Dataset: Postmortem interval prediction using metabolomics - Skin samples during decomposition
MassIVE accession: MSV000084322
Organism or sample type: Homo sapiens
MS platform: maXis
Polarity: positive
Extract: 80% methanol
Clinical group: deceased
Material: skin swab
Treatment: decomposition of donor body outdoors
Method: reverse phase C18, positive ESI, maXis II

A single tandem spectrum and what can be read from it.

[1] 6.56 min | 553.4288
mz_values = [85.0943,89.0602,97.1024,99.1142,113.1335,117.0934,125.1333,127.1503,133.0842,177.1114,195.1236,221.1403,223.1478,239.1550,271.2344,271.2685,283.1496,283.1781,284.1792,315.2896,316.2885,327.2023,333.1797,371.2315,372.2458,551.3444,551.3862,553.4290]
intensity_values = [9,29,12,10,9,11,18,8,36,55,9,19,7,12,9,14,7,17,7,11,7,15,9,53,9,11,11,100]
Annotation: Best ion formula, uncertain: C29H61O9+.
Assigned peaks: m/z 553.4290 C29H61O9+ (precursor); m/z 371.2315 C16H35O9+; m/z 327.2023 C14H31O8+; m/z 315.2896 C19H39O3+; m/z 283.1781 C12H27O7+; m/z 223.1478 C17H19+; m/z 221.1403 C10H21O5+; m/z 195.1236 C8H19O5+; m/z 177.1114 C8H17O4+; m/z 125.1333 C9H17+; m/z 113.1335 C8H17+; m/z 97.1024 C7H13+; m/z 89.0602 C4H9O2+
Possible structures for C29H60O9 [M+H]+ (probability): CCCCCCCCCCCCCOCCOCCOCCOCCOCCOCCOCCOCCO, p=0.08; CC(C)CCCCCCCCCCOCCOCCOCCOCCOCCOCCOCCOCCO, p=0.06; CCCCCCCCCCCCCCCOC(O)COCCOCCOCCOCCOCCOCCO, p=0.03; something else, p=0.83
